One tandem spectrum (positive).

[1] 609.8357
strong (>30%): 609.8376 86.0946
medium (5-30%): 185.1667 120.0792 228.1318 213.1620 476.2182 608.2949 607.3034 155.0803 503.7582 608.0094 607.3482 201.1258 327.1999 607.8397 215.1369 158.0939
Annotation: Low-mass fragments fit 155.0803 C7H11N2O2+. No confident formula. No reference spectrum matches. Eluted at 3.7 min.

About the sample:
Organism: Mus musculus
Instrument: maXis
Preparation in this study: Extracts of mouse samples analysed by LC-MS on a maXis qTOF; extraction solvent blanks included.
Sample metadata: genotype: Iga knockout; model: MUP-uPA
Study: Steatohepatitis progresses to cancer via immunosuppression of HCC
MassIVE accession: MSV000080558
